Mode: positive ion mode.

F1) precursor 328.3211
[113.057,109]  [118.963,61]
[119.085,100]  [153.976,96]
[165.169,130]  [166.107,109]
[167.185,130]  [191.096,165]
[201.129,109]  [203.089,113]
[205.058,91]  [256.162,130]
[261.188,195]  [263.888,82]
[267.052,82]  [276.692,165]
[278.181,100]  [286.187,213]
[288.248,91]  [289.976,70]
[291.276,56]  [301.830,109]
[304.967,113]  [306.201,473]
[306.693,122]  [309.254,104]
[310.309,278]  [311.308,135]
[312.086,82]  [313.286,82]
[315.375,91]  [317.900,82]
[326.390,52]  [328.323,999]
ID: Ion formula probably C20H42NO2+. Some main peaks are unassigned, so the spectrum may be mixed. Observed at 586 s.

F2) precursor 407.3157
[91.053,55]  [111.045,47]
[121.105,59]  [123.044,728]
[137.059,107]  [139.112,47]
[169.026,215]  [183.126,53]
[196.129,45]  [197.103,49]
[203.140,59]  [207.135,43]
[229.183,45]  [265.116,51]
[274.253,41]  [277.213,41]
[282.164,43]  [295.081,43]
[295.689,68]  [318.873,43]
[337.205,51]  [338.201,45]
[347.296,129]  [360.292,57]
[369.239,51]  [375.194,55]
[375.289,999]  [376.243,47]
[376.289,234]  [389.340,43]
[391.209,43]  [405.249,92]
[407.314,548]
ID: Ion formula probably C25H43O4+. (p = 0.85). Observed at 594 s.
Peak assignments: 407.314 precursor | 375.289 C24H39O3+ (loss of CH4O) | 347.296 C23H39O2+ (loss of C2H4O2) | 139.112 C9H15O+ | 137.059 C8H9O2+ | 123.044 C7H7O2+ | 111.045 C6H7O2+ | 91.053 C7H7+

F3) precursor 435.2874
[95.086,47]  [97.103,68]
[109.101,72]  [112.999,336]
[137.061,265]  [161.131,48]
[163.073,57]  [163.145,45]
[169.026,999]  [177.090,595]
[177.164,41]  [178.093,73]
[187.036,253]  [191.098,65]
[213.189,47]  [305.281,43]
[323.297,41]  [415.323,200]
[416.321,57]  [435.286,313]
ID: C22H44O6P+; most likely C22H43O6P as [M+H]+. No structure assigned. This scan alone may not settle the call. (p = 0.86). Observed at 582 s.
Peak assignments: 435.286 precursor | 323.297 C21H39O2+ | 187.036 C4H12O6P+ | 177.164 C13H21+ | 177.090 C11H13O2+ | 169.026 C4H10O5P+ | 137.061 C8H9O2+ | 112.999 CH6O4P+ | 109.101 C8H13+ | 95.086 C7H11+
Structure candidates for C22H43O6P [M+H]+, most likely first: CCCCCCCCC=CCCCCCCC=COCC(O)COP(=O)(O)OC (in silico), p=12% | none of these, p=88%

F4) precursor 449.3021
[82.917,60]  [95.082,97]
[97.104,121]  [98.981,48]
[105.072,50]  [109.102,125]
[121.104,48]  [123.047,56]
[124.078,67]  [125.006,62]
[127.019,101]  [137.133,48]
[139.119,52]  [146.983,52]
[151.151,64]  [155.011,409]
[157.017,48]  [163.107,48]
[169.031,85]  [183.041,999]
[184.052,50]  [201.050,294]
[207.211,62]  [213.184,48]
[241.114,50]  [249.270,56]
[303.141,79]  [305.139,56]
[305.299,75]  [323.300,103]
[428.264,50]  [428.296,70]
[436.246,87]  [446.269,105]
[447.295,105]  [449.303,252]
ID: Ion formula probably C23H46O6P+. (p = 0.58). Observed at 587 s.
Peak assignments: 449.303 precursor | 213.184 C13H25O2+ | 207.211 C15H27+ | 183.041 C5H12O5P+ | 146.983 C4H4O4P+ | 137.133 C10H17+ | 109.102 C8H13+

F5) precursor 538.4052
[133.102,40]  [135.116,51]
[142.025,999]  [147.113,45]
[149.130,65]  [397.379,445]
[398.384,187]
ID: Tentatively CCC(CCC(C)C1CCC2C3CC=C4CC(OP(=O)(O)OCCN)CCC4(C)C3CCC12C)C(C)C or a related isomer (C31H56NO4P, [M+H]+). This scan alone may not settle the call. (p = 0.51). Observed at 590 s.
Peak assignments: 142.025 C2H9NO4P+ | 135.116 C10H15+ | 133.102 C10H13+
Structure candidates for C31H56NO4P [M+H]+, most likely first: CCC(CCC(C)C1CCC2C3CC=C4CC(OP(=O)(O)OCCN)CCC4(C)C3CCC12C)C(C)C, p=15% | none of these, p=85%

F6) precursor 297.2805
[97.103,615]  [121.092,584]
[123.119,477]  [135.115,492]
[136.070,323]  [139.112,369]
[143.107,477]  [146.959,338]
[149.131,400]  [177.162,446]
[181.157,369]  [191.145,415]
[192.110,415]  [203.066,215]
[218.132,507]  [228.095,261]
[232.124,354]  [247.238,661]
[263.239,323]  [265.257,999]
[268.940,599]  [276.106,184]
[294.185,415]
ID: Ion formula probably C19H37O2+. This scan alone may not settle the call. Observed at 587 s.

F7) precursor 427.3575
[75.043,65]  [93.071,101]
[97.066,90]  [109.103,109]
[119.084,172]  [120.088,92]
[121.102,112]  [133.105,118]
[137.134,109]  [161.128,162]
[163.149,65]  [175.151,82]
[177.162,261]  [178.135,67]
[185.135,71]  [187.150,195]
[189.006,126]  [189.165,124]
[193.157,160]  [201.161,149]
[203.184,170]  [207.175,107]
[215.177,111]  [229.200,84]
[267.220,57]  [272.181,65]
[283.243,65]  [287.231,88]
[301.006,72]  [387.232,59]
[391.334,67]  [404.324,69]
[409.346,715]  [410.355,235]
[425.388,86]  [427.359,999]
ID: The ion is C29H47O2+. This scan alone may not settle the call. Observed at 585 s.

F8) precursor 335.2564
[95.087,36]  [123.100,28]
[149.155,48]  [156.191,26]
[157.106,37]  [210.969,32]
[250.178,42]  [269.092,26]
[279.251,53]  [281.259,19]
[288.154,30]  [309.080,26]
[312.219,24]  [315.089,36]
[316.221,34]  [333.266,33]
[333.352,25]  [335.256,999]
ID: The ion is C19H36NaO3+. This ion alone may not settle the call. Observed at 594 s.

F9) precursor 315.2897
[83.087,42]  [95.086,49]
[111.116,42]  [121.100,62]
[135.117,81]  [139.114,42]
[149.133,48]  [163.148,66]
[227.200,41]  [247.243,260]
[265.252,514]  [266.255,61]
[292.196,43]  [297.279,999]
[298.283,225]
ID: Tentatively methyl 11-hydroxyoctadecanoate, CCCCCCCC(O)CCCCCCCCCC(=O)OC or a related isomer (C19H38O3, [M+H]+). (p = 0.52). Observed at 581 s.
Peak assignments: 297.279 C19H37O2+ (loss of H2O) | 265.252 C18H33O+ (loss of CH6O2) | 247.243 C18H31+ (loss of CH8O3) | 227.200 C14H27O2+ (loss of C5H12O) | 163.148 C12H19+ | 149.133 C11H17+ | 135.117 C10H15+ | 121.100 C9H13+ | 111.116 C8H15+ | 95.086 C7H11+ | 83.087 C6H11+
Structure candidates for C19H38O3 [M+H]+, most likely first: methyl 10-hydroxyoctadecanoate, CCCCCCCCC(O)CCCCCCCCC(=O)OC, p=15% | methyl 11-hydroxyoctadecanoate, CCCCCCCC(O)CCCCCCCCCC(=O)OC, p=11% | Methyl 12-hydroxyoctadecanoate, CCCCCCC(O)CCCCCCCCCCC(=O)OC, p=9% | methyl 13-hydroxyoctadecanoate, CCCCCC(O)CCCCCCCCCCCC(=O)OC, p=9% | methyl (9R)-9-hydroxyoctadecanoate, CCCCCCCCCC(O)CCCCCCCC(=O)OC, p=9% | none of these, p=47%

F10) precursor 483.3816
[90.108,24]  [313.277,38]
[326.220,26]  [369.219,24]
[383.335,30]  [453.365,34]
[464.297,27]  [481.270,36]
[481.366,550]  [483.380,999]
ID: Ion formula probably C30H52NaO3+. This scan alone may not settle the call. Observed at 581 s.

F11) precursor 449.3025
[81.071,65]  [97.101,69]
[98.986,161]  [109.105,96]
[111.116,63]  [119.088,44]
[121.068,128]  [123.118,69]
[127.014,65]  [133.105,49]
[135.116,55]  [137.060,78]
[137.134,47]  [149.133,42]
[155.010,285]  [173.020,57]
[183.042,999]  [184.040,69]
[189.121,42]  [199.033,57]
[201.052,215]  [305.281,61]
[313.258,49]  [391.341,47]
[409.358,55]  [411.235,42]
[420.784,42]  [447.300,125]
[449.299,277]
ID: Ion formula probably C23H46O6P+. (p = 0.58). Observed at 584 s.
Peak assignments: 449.299 precursor | 201.052 C5H14O6P+ | 183.042 C5H12O5P+ | 173.020 C3H10O6P+ | 155.010 C3H8O5P+ | 149.133 C11H17+ | 137.060 C8H9O2+ | 135.116 C10H15+ | 123.118 C9H15+ | 111.116 C8H15+ | 97.101 C7H13+ | 81.071 C6H9+
Structure candidates for C23H45O6P [M+H]+, most likely first: CCCCCC=CCC=CCCCCCCCCOCC(O)COP(=O)(O)OCC (in silico), p=10% | CCCCCCCCC=CCCCCCCCC1OCC(COP(=O)(OC)OC)O1, p=5% | none of these, p=85%

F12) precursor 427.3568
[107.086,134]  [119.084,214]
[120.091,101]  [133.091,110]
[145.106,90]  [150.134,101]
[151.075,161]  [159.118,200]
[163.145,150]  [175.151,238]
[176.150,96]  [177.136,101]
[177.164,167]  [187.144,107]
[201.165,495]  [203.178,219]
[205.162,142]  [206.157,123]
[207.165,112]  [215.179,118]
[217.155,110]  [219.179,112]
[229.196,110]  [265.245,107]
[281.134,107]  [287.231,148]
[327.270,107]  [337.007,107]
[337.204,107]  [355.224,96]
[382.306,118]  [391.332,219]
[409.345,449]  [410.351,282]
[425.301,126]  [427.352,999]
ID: Precursor loses H2O to 409.345. Ranked ion formulas (unconfirmed): C29H47O2+ 0.92. Under C29H47O2+: main product ions: 409.345 C29H45O+, 327.270 C23H35O+, 229.196 C17H25+, 215.179 C16H23+, 201.165 C15H21+, 177.164 C13H21+, 151.075 C9H11O2+, 119.084 C9H11+, 107.086 C8H11+. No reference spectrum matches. Observed at 583 s.

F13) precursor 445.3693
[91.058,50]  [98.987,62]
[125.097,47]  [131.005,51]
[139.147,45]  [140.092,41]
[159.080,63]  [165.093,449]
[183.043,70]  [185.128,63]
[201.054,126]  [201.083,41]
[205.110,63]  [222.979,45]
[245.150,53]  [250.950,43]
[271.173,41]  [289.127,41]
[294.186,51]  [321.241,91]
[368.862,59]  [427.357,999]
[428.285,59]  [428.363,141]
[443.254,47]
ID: Ion formula probably C29H49O3+. (p = 0.77). Observed at 591 s.
Peak assignments: 427.357 C29H47O2+ (loss of H2O) | 321.241 C20H33O3+ | 159.080 C11H11O+ | 139.147 C10H19+ | 125.097 C8H13O+
Structure candidates for C29H48O3 [M+H]+, most likely first: b-hydroxy-4b-methyl-5a-cholest-7-ene-4a-carboxylate, CC(C)CCCC(C)C1CCC2C3=CCC4C(C)(CCC(O)C4(C)C(=O)O)C3CCC21C, p=15% | none of these, p=85%

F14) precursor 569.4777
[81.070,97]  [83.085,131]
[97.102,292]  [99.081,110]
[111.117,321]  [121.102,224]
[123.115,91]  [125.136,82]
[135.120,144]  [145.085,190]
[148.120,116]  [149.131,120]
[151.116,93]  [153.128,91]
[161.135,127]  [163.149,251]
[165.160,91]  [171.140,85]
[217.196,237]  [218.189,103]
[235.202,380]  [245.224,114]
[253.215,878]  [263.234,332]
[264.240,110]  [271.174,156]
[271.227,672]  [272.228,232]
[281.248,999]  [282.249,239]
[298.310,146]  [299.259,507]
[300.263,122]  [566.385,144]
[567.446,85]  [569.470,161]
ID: Ion formula probably C34H65O6+. (p = 0.69). Observed at 594 s.
Peak assignments: 299.259 C18H35O3+ | 281.248 C18H33O2+ | 271.227 C16H31O3+ | 253.215 C16H29O2+ | 217.196 C16H25+ | 163.149 C12H19+ | 153.128 C10H17O+ | 145.085 C7H13O3+ | 121.102 C9H13+ | 111.117 C8H15+ | 99.081 C6H11O+ | 97.102 C7H13+ | 83.085 C6H11+ | 81.070 C6H9+

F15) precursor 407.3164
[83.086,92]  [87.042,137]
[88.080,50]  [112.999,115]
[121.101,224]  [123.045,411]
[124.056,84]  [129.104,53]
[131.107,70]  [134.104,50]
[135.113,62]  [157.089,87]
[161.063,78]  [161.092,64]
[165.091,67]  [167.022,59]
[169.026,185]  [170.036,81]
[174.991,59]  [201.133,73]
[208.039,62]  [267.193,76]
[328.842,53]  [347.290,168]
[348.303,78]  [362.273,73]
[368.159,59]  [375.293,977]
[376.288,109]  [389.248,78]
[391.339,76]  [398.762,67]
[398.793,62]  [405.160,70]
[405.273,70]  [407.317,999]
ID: Ion formula probably C25H43O4+. (p = 0.62). Observed at 595 s.
Peak assignments: 407.317 precursor | 375.293 C24H39O3+ (loss of CH4O) | 267.193 C16H27O3+ | 165.091 C10H13O2+ | 131.107 C7H15O2+ | 123.045 C7H7O2+ | 121.101 C9H13+ | 83.086 C6H11+

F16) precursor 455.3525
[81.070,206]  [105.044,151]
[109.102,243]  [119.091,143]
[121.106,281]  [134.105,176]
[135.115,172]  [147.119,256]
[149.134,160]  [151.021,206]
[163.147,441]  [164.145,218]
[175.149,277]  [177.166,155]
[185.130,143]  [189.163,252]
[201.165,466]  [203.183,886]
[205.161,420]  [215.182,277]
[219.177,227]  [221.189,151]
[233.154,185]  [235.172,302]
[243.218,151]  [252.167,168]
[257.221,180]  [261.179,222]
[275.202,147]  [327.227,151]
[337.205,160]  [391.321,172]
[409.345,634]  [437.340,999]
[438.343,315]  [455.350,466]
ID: The ion is C30H47O3+. Some main peaks are unassigned, so the spectrum may be mixed. Observed at 585 s.

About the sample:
Source: Mus musculus
Instrument: maXis
This injection: material: cecum; treatment: Streptococcus with PIC
Project: CalTech murine model autism study
